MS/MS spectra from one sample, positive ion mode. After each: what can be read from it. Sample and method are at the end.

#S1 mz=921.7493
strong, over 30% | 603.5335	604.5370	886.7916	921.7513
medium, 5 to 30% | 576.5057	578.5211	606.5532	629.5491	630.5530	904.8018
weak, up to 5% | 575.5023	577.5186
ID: Best ion formula, uncertain: C57H102NaO7+. RT 569 s.

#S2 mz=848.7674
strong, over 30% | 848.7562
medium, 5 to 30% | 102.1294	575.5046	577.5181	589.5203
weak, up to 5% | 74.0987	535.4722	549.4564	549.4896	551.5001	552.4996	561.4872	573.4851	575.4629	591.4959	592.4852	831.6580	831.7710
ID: Main product ions: 591.4959 C37H67O5+, 589.5203 C38H69O4+, 577.5181 C37H69O4+, 575.5046 C37H67O4+. Best ion formula, uncertain: C53H102NO6+. Confidence 0.80. RT 570 s.

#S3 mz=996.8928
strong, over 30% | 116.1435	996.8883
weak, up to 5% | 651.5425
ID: Best ion formula, uncertain: C64H118NO6+. This scan alone may not settle the call. Confidence 0.75. RT 610 s.

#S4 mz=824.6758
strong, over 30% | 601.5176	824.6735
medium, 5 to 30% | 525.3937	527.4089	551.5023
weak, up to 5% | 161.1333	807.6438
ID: Best ion formula, uncertain: C52H90NO6+. RT 561 s.

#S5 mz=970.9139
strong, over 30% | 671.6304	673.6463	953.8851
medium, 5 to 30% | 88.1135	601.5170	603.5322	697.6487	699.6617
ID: Best ion formula, uncertain: C63H120NO5+. RT 686 s.

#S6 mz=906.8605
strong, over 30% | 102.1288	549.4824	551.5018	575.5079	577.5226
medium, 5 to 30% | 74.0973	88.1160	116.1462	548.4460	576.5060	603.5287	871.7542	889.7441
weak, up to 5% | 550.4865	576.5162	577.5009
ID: By mass alone: 102.1288 C6H16N+, 74.0973 C4H12N+. No confident formula. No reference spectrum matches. RT 617 s.

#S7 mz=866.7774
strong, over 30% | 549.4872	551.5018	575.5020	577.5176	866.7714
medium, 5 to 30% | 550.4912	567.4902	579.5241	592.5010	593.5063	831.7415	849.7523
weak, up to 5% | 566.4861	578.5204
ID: Neutral losses: NH3 to 849.7523, H2O + NH3 to 831.7415. Fragments: 577.5176 C37H69O4+, 551.5018 C35H67O4+, 549.4872 C35H65O4+. The ion is C53H104NO7+. Confidence 0.98. RT 557 s.

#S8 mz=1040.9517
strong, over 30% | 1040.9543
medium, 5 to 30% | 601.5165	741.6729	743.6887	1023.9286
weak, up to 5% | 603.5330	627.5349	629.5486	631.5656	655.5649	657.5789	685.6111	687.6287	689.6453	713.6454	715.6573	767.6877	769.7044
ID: Neutral losses: NH3 to 1023.9286. Main product ions: 743.6887 C49H91O4+, 741.6729 C49H89O4+, 601.5165 C39H69O4+. Best ion formula, uncertain: C67H126NO6+. RT 690 s.

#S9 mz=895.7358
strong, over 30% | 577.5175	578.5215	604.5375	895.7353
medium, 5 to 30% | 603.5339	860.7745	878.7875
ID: Best ion formula, uncertain: C55H100NaO7+. RT 569 s.

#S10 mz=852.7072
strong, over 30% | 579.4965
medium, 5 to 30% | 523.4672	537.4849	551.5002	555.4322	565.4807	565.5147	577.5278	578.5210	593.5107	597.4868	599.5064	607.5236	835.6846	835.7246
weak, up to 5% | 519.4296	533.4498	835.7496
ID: Neutral losses: NH3 to 835.6846. Main product ions: 579.4965 C36H67O5+, 537.4849 C34H65O4+. Best ion formula, uncertain: C54H94NO6+. Confidence 0.66. RT 566 s.

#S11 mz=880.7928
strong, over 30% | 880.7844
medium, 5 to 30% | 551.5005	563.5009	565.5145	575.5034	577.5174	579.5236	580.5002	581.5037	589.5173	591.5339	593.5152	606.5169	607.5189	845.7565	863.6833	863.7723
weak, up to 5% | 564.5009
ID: Neutral losses: NH3 to 863.7723, H2O + NH3 to 845.7565. No confident formula. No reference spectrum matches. RT 566 s.

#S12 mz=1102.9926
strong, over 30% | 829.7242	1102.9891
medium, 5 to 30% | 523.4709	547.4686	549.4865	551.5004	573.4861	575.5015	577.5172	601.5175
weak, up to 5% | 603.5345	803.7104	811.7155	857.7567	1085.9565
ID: Fragment formulas: 857.7567 C55H101O6+, 829.7242 C53H97O6+, 803.7104 C51H95O6+. Best ion formula, uncertain: C69H132NO8+. RT 665 s.

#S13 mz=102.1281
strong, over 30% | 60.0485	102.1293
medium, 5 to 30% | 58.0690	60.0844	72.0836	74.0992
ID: Best ion formula, uncertain: C6H16N+. RT 687 s.

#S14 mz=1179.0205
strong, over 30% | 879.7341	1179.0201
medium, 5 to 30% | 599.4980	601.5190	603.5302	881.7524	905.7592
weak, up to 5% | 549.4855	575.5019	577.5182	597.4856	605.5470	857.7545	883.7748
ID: Fragment formulas: 905.7592 C59H101O6+, 883.7748 C57H103O6+, 857.7545 C55H101O6+. Best ion formula, uncertain: C75H136NO8+. Confidence 0.66. RT 664 s.

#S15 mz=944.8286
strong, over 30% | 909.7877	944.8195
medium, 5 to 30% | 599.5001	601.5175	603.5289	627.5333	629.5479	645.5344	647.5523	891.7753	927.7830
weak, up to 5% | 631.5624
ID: No confident formula. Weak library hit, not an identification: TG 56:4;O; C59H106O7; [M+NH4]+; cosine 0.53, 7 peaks. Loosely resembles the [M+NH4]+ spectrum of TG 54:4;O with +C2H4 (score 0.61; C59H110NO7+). RT 566 s.

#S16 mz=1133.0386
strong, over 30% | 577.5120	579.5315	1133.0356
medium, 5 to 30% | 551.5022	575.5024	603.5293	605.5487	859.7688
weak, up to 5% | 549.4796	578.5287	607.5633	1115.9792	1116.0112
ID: The ion is C71H138NO8+. Some main peaks are unassigned, so the spectrum may be mixed. RT 689 s.

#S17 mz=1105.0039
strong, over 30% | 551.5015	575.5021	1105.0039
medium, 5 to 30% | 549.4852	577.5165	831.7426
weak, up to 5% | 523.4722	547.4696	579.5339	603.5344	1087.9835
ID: Assigned ions: 1087.9835 C69H131O8+, 831.7426 C53H99O6+. The ion is C69H134NO8+. Some main peaks are unassigned, so the spectrum may be mixed. RT 673 s.

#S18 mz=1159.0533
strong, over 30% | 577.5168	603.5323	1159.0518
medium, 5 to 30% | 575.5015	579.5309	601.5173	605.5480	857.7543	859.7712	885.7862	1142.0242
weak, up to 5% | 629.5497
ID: Peaks explained: 885.7862 C57H105O6+, 859.7712 C55H103O6+, 857.7543 C55H101O6+. The ion is C73H140NO8+. Some main peaks are unassigned, so the spectrum may be mixed. RT 684 s.

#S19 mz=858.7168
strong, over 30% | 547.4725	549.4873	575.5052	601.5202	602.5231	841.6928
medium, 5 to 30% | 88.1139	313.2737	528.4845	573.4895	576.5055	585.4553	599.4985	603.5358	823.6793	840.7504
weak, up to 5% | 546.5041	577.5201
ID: Neutral losses: NH3 to 841.6928. Fragments: 575.5052 C37H67O4+, 547.4725 C35H63O4+. Best ion formula, uncertain: C53H96NO7+. Confidence 0.70. RT 561 s.

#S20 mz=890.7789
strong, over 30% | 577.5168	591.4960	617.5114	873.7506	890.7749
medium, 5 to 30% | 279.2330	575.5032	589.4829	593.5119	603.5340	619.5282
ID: Main product ions: 873.7506 C55H101O7+, 617.5114 C39H69O5+, 603.5340 C39H71O4+, 591.4960 C37H67O5+, 577.5168 C37H69O4+, 575.5032 C37H67O4+. Best ion formula, uncertain: C55H104NO7+. RT 568 s.

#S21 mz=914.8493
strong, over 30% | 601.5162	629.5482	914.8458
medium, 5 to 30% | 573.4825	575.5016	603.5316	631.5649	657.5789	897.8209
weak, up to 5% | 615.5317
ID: No confident formula. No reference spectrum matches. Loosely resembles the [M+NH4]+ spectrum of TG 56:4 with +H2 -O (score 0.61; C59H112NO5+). RT 668 s.

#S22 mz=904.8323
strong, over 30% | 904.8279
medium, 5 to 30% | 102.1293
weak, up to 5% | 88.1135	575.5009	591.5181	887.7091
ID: Best ion formula, uncertain: C57H110NO6+. Confidence 0.86. RT 602 s.

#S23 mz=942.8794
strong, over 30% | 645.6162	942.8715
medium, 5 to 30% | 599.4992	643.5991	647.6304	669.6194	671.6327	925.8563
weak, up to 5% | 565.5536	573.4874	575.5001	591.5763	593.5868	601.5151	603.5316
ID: Neutral losses: NH3 to 925.8563. No confident formula. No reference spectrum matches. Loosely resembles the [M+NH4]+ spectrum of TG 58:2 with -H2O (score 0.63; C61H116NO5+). RT 672 s.

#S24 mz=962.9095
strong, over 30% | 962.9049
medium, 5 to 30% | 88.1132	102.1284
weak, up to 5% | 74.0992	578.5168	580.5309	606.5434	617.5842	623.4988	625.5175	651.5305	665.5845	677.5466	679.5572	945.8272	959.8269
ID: By mass alone: 102.1284 C6H16N+, 88.1132 C5H14N+. No confident formula. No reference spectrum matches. RT 655 s.

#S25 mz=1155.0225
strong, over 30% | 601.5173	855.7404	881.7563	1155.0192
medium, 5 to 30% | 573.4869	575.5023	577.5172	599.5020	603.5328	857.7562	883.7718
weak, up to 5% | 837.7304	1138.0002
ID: Main product ions: 1138.0002 C73H133O8+, 883.7718 C57H103O6+, 881.7563 C57H101O6+, 857.7562 C55H101O6+, 855.7404 C55H99O6+, 837.7304 C55H97O5+. Tentatively CCCCCC=CCC=CCCCCCCCC(=O)OCC(COC(=O)CCCCCCCC=CCC=CCCCCC)OC(=O)CCCCCC(CCCCCCCCCCC)OC(=O)CCCCCCCCCCCCCCC or a related isomer (C73H132O8, [M+NH4]+). Confidence 0.53. RT 666 s.
Structure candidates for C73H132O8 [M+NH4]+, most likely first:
- CCCCCC=CCC=CCCCCCCCC(=O)OCC(COC(=O)CCCCCCCC=CCC=CCCCCC)OC(=O)CCCCCCCC(CCCCCCCCC)OC(=O)CCCCCCCCCCCCCCC (0.22)
- CCCCCC=CCC=CCCCCCCCC(=O)OCC(COC(=O)CCCCCCCC=CCC=CCCCCC)OC(=O)CCCCCC(CCCCCCCCCCC)OC(=O)CCCCCCCCCCCCCCC (0.18)
- CCCCCC=CCC=CCCCCCCCC(=O)OCC(COC(=O)CCCCCCCC=CCC=CCCCCC)OC(=O)CCCC(CCCCCCCCCCCCC)OC(=O)CCCCCCCCCCCCCCC (0.13)
- other (0.47)

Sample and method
Sample origin: Homo sapiens
Sample metadata: dose: 1 uM; material: white adipose tissue; method: positive ion mode; time: 7 days
Study: Metabolomics Workbench ST000675 - GNPS - Effects of rosiglitazone treatment on lipid composition
